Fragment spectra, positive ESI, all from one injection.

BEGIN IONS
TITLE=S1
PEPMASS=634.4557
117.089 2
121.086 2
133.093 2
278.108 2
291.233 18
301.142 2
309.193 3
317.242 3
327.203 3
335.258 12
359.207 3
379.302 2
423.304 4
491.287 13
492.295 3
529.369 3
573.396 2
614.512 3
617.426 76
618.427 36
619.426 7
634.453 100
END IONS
[M+NH4]+ of C33H60O10; best candidate, uncertain: Nonoxynol-9, CCCCCCCCCc1ccc(OCCOCCOCCOCCOCCOCCOCCOCCOCCO)cc1. It comes off at 25.5 min.
Possible structures for C33H60O10 [M+NH4]+ (probability): Nonoxynol-9, CCCCCCCCCc1ccc(OCCOCCOCCOCCOCCOCCOCCOCCOCCO)cc1: 51%; CCC(C)CCC(CC)c1ccc(OCCOCCOCCOCCOCCOCCOCCOCCOCCO)cc1: 8%; CCC(C)CC(C)(CC)c1ccc(OCCOCCOCCOCCOCCOCCOCCOCCOCCO)cc1: 7%; CCCCCCC(C)(C)c1ccc(OCCOCCOCCOCCOCCOCCOCCOCCOCCO)cc1: 3%; none of these: 31%
Peaks: 634.453 precursor; 617.426 C33H61O10+; 529.369 C29H53O8+; 335.258 C21H35O3+

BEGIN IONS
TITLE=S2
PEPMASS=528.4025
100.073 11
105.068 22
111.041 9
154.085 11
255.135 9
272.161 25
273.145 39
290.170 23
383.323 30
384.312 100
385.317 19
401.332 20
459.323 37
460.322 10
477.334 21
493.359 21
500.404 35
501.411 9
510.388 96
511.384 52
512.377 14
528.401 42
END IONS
Ion C28H54N3O6+, likely [M+H]+ of C28H53N3O6; structure open. It comes off at 25.6 min.
Peaks: 528.401 precursor; 512.377 C28H52N2O6+•; 510.388 C28H52N3O5+; 500.404 C27H54N3O5+; 493.359 C28H49N2O5+; 401.332 C22H45N2O4+; 383.323 C22H43N2O3+; 290.170 C12H24N3O5+; 273.145 C12H21N2O5+; 154.085 C8H12NO2+; 105.068 C8H9+

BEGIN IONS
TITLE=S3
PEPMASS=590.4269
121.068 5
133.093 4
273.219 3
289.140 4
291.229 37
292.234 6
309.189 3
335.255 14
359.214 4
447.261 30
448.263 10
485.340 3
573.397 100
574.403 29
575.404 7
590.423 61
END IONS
Ion formula probably C31H60NO9+. It comes off at 25.7 min.
Possible structures for C31H56O9 [M+NH4]+ (probability): CCCCCCCCCc1ccc(OCCOCCOCCOCCOCCOCCOCCOCCO)cc1: 13%; CCCCCCC(C)(C)c1ccc(OCCOCCOCCOCCOCCOCCOCCOCCO)cc1: 7%; none of these: 80%
Peaks: 590.423 precursor; 573.397 C31H57O9+; 291.229 C19H31O2+; 289.140 C17H21O4+

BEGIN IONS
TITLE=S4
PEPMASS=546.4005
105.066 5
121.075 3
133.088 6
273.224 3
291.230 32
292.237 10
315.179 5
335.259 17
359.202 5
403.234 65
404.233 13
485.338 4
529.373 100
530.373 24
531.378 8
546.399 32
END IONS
Ion C29H56NO8+, likely [M+NH4]+ of C29H52O8; structure open. It comes off at 25.8 min.
Possible structures for C29H52O8 [M+NH4]+ (probability): CCCCCCC(C)(C)c1ccc(OCCOCCOCCOCCOCCOCCOCCO)cc1: 8%; CCCCCCCCCc1ccc(OCCOCCOCCOCCOCCOCCOCCO)cc1: 5%; none of these: 87%
Peaks: 546.399 precursor; 529.373 C29H53O8+; 403.234 C20H35O8+; 315.179 C16H27O6+; 291.230 C19H31O2+

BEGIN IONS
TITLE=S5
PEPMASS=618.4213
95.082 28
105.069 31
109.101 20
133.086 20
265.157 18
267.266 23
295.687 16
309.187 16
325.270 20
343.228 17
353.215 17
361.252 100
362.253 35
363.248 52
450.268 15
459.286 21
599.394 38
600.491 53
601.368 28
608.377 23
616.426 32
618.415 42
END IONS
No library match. No confident formula. Low-mass fragments fit 133.086 C6H13O3+, 109.101 C8H13+, 105.069 C8H9+. Commonly read as 133.086 (polyethylene glycol unit), though other structures fit. It comes off at 26.1 min.

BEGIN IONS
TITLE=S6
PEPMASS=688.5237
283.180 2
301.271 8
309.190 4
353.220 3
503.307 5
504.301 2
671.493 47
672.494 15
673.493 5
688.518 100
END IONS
Ion C34H74NO12+, likely [M+NH4]+ of C34H70O12; structure open. It comes off at 26.7 min.
Possible structures for C34H70O12 [M+NH4]+ (probability): CCCCCCCCCCCCOCCOCCOCCOCCOCCOCCOCCOCCOCCOCCOCCO: 49%; none of these: 51%
Peaks: 688.518 precursor; 671.493 C34H71O12+; 504.301 C21H46NO12+; 503.307 C22H47O12+; 309.190 C14H29O7+; 301.271 C18H37O3+

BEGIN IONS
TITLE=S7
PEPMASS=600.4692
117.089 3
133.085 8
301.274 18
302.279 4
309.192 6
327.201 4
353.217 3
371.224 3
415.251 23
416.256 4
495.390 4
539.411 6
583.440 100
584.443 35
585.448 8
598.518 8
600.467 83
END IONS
Tentatively Polidocanol, CCCCCCCCCCCCOCCOCCOCCOCCOCCOCCOCCOCCOCCO or a related isomer (C30H62O10, [M+NH4]+). It comes off at 27.0 min.
Possible structures for C30H62O10 [M+NH4]+ (probability): Polidocanol, CCCCCCCCCCCCOCCOCCOCCOCCOCCOCCOCCOCCOCCO: 54%; none of these: 46%
Peaks: 600.467 precursor; 583.440 C30H63O10+; 539.411 C28H59O9+; 415.251 C18H39O10+; 133.085 C6H13O3+

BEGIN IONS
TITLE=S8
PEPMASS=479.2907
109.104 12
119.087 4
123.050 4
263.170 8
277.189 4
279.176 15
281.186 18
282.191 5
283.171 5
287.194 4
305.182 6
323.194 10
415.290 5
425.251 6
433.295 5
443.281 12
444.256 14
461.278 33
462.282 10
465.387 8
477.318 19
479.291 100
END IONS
Ion formula probably C29H39N2O4+. It comes off at 27.2 min.

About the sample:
Species: Streptomyces
Instrument: micrOTOF-Q II
Extract: ethyl acetate
Material: bacterial culture extract
Method: C18 reverse phase, ESI positive, micrOTOF-Q II
Medium: A1 liquid medium
Insecticidal activity class: C
Setting: deep sea
Title: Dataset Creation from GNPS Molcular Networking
